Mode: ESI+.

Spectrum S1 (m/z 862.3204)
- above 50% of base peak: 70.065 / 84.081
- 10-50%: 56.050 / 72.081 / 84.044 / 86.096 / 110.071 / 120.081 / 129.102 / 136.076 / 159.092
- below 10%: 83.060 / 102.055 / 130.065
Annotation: Fragments with one fitting formula: 159.092 C10H11N2+, 136.076 C8H10NO+, 130.065 C9H8N+, 110.071 C5H8N3+, 102.055 C4H8NO2+, 86.096 C5H12N+, 84.081 C5H10N+, 84.044 C4H6NO+, 83.060 C4H7N2+, 72.081 C4H10N+, 70.065 C4H8N+, 56.050 C3H6N+. Possible markers: 110.071 (histidine immonium), 86.096 (leucine or isoleucine immonium), 84.081 (lysine or pipecolate immonium). RT = 287 s

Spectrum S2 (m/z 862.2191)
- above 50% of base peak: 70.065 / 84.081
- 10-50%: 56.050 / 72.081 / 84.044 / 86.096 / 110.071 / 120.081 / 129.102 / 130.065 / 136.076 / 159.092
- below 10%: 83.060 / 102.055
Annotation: Fragments with one fitting formula: 159.092 C10H11N2+, 136.076 C8H10NO+, 130.065 C9H8N+, 110.071 C5H8N3+, 102.055 C4H8NO2+, 86.096 C5H12N+, 84.081 C5H10N+, 84.044 C4H6NO+, 83.060 C4H7N2+, 72.081 C4H10N+, 70.065 C4H8N+, 56.050 C3H6N+. Possible markers: 136.076 (tyrosine immonium), 110.071 (histidine immonium), 86.096 (leucine or isoleucine immonium). RT = 287 s

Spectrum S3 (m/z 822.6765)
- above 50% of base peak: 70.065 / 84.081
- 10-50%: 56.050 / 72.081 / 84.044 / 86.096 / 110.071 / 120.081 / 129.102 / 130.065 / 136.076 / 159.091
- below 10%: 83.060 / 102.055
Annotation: Fragments with one fitting formula: 159.091 C10H11N2+, 136.076 C8H10NO+, 130.065 C9H8N+, 110.071 C5H8N3+, 102.055 C4H8NO2+, 86.096 C5H12N+, 84.081 C5H10N+, 84.044 C4H6NO+, 83.060 C4H7N2+, 72.081 C4H10N+, 70.065 C4H8N+, 56.050 C3H6N+. Possible markers: 110.071 (histidine immonium), 86.096 (leucine or isoleucine immonium), 84.081 (lysine or pipecolate immonium). RT = 288 s

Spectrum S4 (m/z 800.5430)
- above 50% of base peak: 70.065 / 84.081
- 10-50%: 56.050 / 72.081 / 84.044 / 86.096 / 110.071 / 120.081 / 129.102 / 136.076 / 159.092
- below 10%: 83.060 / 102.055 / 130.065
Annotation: Fragments with one fitting formula: 159.092 C10H11N2+, 136.076 C8H10NO+, 130.065 C9H8N+, 110.071 C5H8N3+, 102.055 C4H8NO2+, 86.096 C5H12N+, 84.081 C5H10N+, 84.044 C4H6NO+, 83.060 C4H7N2+, 72.081 C4H10N+, 70.065 C4H8N+, 56.050 C3H6N+. Possible markers: 110.071 (histidine immonium), 86.096 (leucine or isoleucine immonium), 84.081 (lysine or pipecolate immonium). RT = 288 s

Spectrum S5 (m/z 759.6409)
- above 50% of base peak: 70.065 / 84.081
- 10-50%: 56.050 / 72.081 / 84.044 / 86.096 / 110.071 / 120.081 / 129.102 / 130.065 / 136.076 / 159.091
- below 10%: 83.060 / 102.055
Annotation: Fragments with one fitting formula: 159.091 C10H11N2+, 136.076 C8H10NO+, 130.065 C9H8N+, 110.071 C5H8N3+, 102.055 C4H8NO2+, 86.096 C5H12N+, 84.081 C5H10N+, 84.044 C4H6NO+, 83.060 C4H7N2+, 72.081 C4H10N+, 70.065 C4H8N+, 56.050 C3H6N+. Possible markers: 110.071 (histidine immonium), 86.096 (leucine or isoleucine immonium), 84.081 (lysine or pipecolate immonium). RT = 288 s

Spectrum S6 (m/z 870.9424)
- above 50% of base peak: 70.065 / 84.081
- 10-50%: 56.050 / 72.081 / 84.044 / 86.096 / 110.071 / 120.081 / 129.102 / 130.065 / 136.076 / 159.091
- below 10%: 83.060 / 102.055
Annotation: Fragments with one fitting formula: 159.091 C10H11N2+, 136.076 C8H10NO+, 130.065 C9H8N+, 110.071 C5H8N3+, 102.055 C4H8NO2+, 86.096 C5H12N+, 84.081 C5H10N+, 84.044 C4H6NO+, 83.060 C4H7N2+, 72.081 C4H10N+, 70.065 C4H8N+, 56.050 C3H6N+. Possible markers: 110.071 (histidine immonium), 86.096 (leucine or isoleucine immonium), 84.081 (lysine or pipecolate immonium). RT = 288 s

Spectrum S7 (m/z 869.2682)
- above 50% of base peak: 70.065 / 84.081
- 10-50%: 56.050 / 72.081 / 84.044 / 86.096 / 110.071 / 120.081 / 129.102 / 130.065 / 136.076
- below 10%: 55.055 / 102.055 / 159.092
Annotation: Fragments with one fitting formula: 159.092 C10H11N2+, 136.076 C8H10NO+, 130.065 C9H8N+, 110.071 C5H8N3+, 102.055 C4H8NO2+, 86.096 C5H12N+, 84.081 C5H10N+, 84.044 C4H6NO+, 72.081 C4H10N+, 70.065 C4H8N+, 56.050 C3H6N+, 55.055 C4H7+. Possible markers: 110.071 (histidine immonium), 86.096 (leucine or isoleucine immonium), 84.081 (lysine or pipecolate immonium). RT = 289 s

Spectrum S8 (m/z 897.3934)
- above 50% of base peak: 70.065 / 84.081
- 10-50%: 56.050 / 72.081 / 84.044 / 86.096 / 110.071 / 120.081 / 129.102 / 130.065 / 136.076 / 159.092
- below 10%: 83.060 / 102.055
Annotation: Fragments with one fitting formula: 159.092 C10H11N2+, 136.076 C8H10NO+, 130.065 C9H8N+, 110.071 C5H8N3+, 102.055 C4H8NO2+, 86.096 C5H12N+, 84.081 C5H10N+, 84.044 C4H6NO+, 83.060 C4H7N2+, 72.081 C4H10N+, 70.065 C4H8N+, 56.050 C3H6N+. Possible markers: 110.071 (histidine immonium), 86.096 (leucine or isoleucine immonium), 84.081 (lysine or pipecolate immonium). RT = 289 s

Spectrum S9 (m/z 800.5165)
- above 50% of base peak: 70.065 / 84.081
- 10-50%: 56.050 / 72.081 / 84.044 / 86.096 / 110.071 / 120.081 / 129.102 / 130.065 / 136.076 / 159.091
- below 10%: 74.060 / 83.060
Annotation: Fragments with one fitting formula: 159.091 C10H11N2+, 136.076 C8H10NO+, 130.065 C9H8N+, 110.071 C5H8N3+, 86.096 C5H12N+, 84.081 C5H10N+, 84.044 C4H6NO+, 83.060 C4H7N2+, 74.060 C3H8NO+, 72.081 C4H10N+, 70.065 C4H8N+, 56.050 C3H6N+. Possible markers: 110.071 (histidine immonium), 86.096 (leucine or isoleucine immonium), 84.081 (lysine or pipecolate immonium). RT = 289 s

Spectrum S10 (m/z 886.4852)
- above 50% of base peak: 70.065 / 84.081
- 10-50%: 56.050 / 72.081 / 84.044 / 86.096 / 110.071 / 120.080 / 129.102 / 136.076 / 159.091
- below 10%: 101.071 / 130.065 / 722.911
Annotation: Fragments with one fitting formula: 159.091 C10H11N2+, 136.076 C8H10NO+, 130.065 C9H8N+, 110.071 C5H8N3+, 101.071 C4H9N2O+, 86.096 C5H12N+, 84.081 C5H10N+, 84.044 C4H6NO+, 72.081 C4H10N+, 70.065 C4H8N+, 56.050 C3H6N+. Possible markers: 136.076 (tyrosine immonium), 110.071 (histidine immonium), 86.096 (leucine or isoleucine immonium). RT = 290 s

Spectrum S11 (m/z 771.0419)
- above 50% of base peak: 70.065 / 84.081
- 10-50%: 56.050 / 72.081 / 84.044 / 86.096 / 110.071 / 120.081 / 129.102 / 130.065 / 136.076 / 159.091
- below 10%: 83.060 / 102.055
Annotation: Fragments with one fitting formula: 159.091 C10H11N2+, 136.076 C8H10NO+, 130.065 C9H8N+, 110.071 C5H8N3+, 102.055 C4H8NO2+, 86.096 C5H12N+, 84.081 C5H10N+, 84.044 C4H6NO+, 83.060 C4H7N2+, 72.081 C4H10N+, 70.065 C4H8N+, 56.050 C3H6N+. Possible markers: 136.076 (tyrosine immonium), 110.071 (histidine immonium), 86.096 (leucine or isoleucine immonium). RT = 290 s

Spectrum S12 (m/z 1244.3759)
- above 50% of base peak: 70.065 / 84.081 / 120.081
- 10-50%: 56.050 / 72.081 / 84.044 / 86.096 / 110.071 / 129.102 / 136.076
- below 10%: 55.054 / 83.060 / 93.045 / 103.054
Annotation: Fragments with one fitting formula: 136.076 C8H10NO+, 110.071 C5H8N3+, 103.054 C8H7+, 93.045 C5H5N2+, 86.096 C5H12N+, 84.081 C5H10N+, 84.044 C4H6NO+, 83.060 C4H7N2+, 72.081 C4H10N+, 70.065 C4H8N+, 56.050 C3H6N+, 55.054 C4H7+. Possible markers: 136.076 (tyrosine immonium), 110.071 (histidine immonium), 86.096 (leucine or isoleucine immonium). RT = 290 s

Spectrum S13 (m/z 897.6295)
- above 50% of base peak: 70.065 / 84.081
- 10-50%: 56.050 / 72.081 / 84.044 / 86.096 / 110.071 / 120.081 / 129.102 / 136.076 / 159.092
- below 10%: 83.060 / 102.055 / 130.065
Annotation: Fragments with one fitting formula: 159.092 C10H11N2+, 136.076 C8H10NO+, 130.065 C9H8N+, 110.071 C5H8N3+, 102.055 C4H8NO2+, 86.096 C5H12N+, 84.081 C5H10N+, 84.044 C4H6NO+, 83.060 C4H7N2+, 72.081 C4H10N+, 70.065 C4H8N+, 56.050 C3H6N+. Possible markers: 110.071 (histidine immonium), 86.096 (leucine or isoleucine immonium), 84.081 (lysine or pipecolate immonium). RT = 290 s

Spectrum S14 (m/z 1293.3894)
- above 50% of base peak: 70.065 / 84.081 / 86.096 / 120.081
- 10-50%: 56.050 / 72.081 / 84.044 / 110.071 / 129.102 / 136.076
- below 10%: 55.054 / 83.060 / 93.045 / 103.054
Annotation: Fragments with one fitting formula: 136.076 C8H10NO+, 110.071 C5H8N3+, 103.054 C8H7+, 93.045 C5H5N2+, 86.096 C5H12N+, 84.081 C5H10N+, 84.044 C4H6NO+, 83.060 C4H7N2+, 72.081 C4H10N+, 70.065 C4H8N+, 56.050 C3H6N+, 55.054 C4H7+. Possible markers: 136.076 (tyrosine immonium), 110.071 (histidine immonium), 86.096 (leucine or isoleucine immonium). RT = 290 s

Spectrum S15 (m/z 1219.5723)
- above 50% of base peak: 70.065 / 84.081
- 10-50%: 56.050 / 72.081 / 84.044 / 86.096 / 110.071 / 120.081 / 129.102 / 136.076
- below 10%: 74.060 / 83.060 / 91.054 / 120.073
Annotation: Fragments with one fitting formula: 136.076 C8H10NO+, 110.071 C5H8N3+, 91.054 C7H7+, 86.096 C5H12N+, 84.081 C5H10N+, 84.044 C4H6NO+, 83.060 C4H7N2+, 74.060 C3H8NO+, 72.081 C4H10N+, 70.065 C4H8N+, 56.050 C3H6N+. Possible markers: 136.076 (tyrosine immonium), 110.071 (histidine immonium), 86.096 (leucine or isoleucine immonium). RT = 291 s

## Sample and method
Organism or sample type: Mus musculus
Mass spectrometer: Q Exactive
Study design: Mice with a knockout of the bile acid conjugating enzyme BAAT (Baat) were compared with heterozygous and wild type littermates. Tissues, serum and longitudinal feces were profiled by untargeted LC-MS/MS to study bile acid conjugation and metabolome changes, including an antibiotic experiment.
Sample metadata: extract: 70% methanol; material: liver
Title: BAAT knockout mouse metabolome
Repository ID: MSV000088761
